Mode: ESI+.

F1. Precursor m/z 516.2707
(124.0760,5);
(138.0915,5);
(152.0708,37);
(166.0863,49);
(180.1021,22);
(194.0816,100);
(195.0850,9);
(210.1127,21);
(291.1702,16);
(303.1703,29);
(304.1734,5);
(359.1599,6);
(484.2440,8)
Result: By mass alone: 152.0708 C8H10NO2+, 138.0915 C8H12NO+, 124.0760 C7H10NO+. Formula candidates: C27H38N3O7+, score 0.22. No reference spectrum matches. RT = 229 s

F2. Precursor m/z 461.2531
(59.0496,14) [C3H7O+];
(69.0702,12) [C5H9+];
(81.0336,14) [C5H5O+];
(81.0700,15) [C6H9+];
(83.0857,16) [C6H11+];
(95.0492,61) [C6H7O+];
(95.0855,17) [C7H11+];
(99.0442,13) [C5H7O2+];
(107.0856,15) [C8H11+];
(109.1014,13) [C8H13+];
(119.0857,15) [C9H11+];
(121.1016,13) [C9H13+];
(126.0915,16);
(133.1015,16) [C10H13+];
(168.1022,16);
(173.0966,15) [C12H13O+];
(180.1021,100);
(252.1382,48);
(305.1859,38);
(389.2115,15) [C26H29O3+ (loss of H8O4)];
(407.2217,17) [C26H31O4+ (loss of 3 H2O)];
(430.2703,16)
Result: Best ion formula, uncertain: C26H37O7+. Confidence 0.55. RT = 237 s

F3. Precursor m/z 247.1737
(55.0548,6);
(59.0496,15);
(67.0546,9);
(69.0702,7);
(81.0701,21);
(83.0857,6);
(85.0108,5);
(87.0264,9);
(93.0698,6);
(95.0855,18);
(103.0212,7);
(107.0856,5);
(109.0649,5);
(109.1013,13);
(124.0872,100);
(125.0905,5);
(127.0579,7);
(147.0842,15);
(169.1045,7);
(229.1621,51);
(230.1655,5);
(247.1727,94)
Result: By mass alone: 83.0857 C6H11+, 69.0702 C5H9+, 59.0496 C3H7O+, 55.0548 C4H7+. Formula: undetermined. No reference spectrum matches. RT = 242 s

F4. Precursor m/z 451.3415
(81.0700,63) [C6H9+];
(93.0699,35) [C7H9+];
(95.0855,62) [C7H11+];
(107.0857,34) [C8H11+];
(109.1013,63) [C8H13+];
(131.0859,27) [C10H11+];
(133.1015,40) [C10H13+];
(145.1014,33) [C11H13+];
(157.1012,34) [C12H13+];
(159.1168,38) [C12H15+];
(171.1169,29) [C13H15+];
(197.1331,45) [C15H17+];
(253.1949,29);
(323.2372,37);
(327.1335,41);
(341.2472,55);
(353.2477,100) [C24H33O2+ (loss of C3H14O3)];
(354.2509,31);
(359.2578,26);
(371.2578,29) [C24H35O3+ (loss of C3H12O2)];
(397.3105,39) [C27H41O2+ (loss of 3 H2O)];
(415.3213,25) [C27H43O3+ (loss of 2 H2O)]
Result: Best ion formula, uncertain: C27H47O5+. Confidence 0.77. RT = 247 s

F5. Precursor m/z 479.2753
(55.0547,25) [C4H7+];
(81.0700,54) [C6H9+];
(95.0856,31) [C7H11+];
(99.0805,31) [C6H11O+];
(105.0700,21) [C8H9+];
(107.0856,25) [C8H11+];
(109.1014,40) [C8H13+];
(119.0857,25) [C9H11+];
(123.0555,100) [C6H7N2O+];
(125.0963,19) [C8H13O+];
(133.1016,19) [C10H13+];
(147.0807,19) [C10H11O+];
(147.1169,25) [C11H15+];
(149.0962,44) [C10H13O+];
(151.0755,20) [C9H11O2+];
(168.1021,37) [C9H14NO2+];
(180.1022,20) [C10H14NO2+];
(188.0711,28) [C11H10NO2+];
(255.0969,44) [C11H15N2O5+];
(293.1872,19) [C16H25N2O3+];
(330.2066,26) [C20H28NO3+];
(418.2577,47)
Result: Best ion formula, uncertain: C25H39N2O7+. Confidence 0.65. RT = 247 s

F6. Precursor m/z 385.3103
(81.0701,19) [C6H9+];
(83.0859,10) [C6H11+];
(93.0701,11) [C7H9+];
(95.0492,100) [C6H7O+];
(95.0856,26) [C7H11+];
(107.0856,19) [C8H11+];
(109.1012,17) [C8H13+];
(121.1014,14) [C9H13+];
(129.0914,10) [C7H13O2+];
(133.1015,13) [C10H13+];
(135.1173,11) [C10H15+];
(145.1016,17) [C11H13+];
(147.1172,11) [C11H15+];
(157.1016,11) [C12H13+];
(161.1329,10) [C12H17+];
(168.1024,11);
(180.1021,19);
(293.1863,12);
(315.1961,11);
(367.3323,15);
(369.2425,20);
(385.3109,25) [C26H41O2+ precursor]
Result: Best ion formula, uncertain: C26H41O2+. Confidence 0.80. RT = 251 s

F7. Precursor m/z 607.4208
(71.0495,64) [C4H7O+];
(85.0285,100) [C4H5O2+];
(95.0857,31) [C7H11+];
(97.0649,33) [C6H9O+];
(107.0856,25) [C8H11+];
(109.1013,29) [C8H13+];
(119.0857,25) [C9H11+];
(129.0548,24) [C6H9O3+];
(133.1016,31) [C10H13+];
(159.1168,24) [C12H15+];
(173.1326,34) [C13H17+];
(175.1485,30) [C13H19+];
(177.1639,21) [C13H21+];
(187.1484,22) [C14H19+];
(189.1642,56) [C14H21+];
(193.1595,30) [C13H21O+];
(201.1640,30) [C15H21+];
(213.1640,29) [C16H21+];
(217.1587,23) [C15H21O+];
(231.1745,30) [C16H23O+];
(407.3311,69);
(425.3416,62) [C29H45O2+]
Result: Best ion formula, uncertain: C35H59O8+. Confidence 0.58. RT = 255 s

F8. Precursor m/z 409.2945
(81.0700,33) [C6H9+];
(95.0856,24) [C7H11+];
(107.0857,25) [C8H11+];
(121.1013,28) [C9H13+];
(133.1014,22) [C10H13+];
(135.1171,20) [C10H15+];
(147.1170,25) [C11H15+];
(159.1168,23) [C12H15+];
(161.1325,20) [C12H17+];
(255.2107,100);
(256.2146,31);
(257.2265,73) [C19H29+];
(273.2210,31) [C19H29O+];
(285.2577,34) [C21H33+];
(295.2421,19) [C22H31+];
(313.2520,35) [C22H33O+ (loss of C2H8O4)];
(331.2630,93) [C22H35O2+ (loss of C2H6O3)];
(332.2670,31);
(355.2631,57) [C24H35O2+ (loss of 3 H2O)];
(357.0494,20);
(359.0288,36);
(373.2735,37) [C24H37O3+ (loss of 2 H2O)]
Result: Ion formula C24H41O5+; adduct and structure open. Class: Steroids and steroid derivatives. Confidence 0.92. RT = 256 s
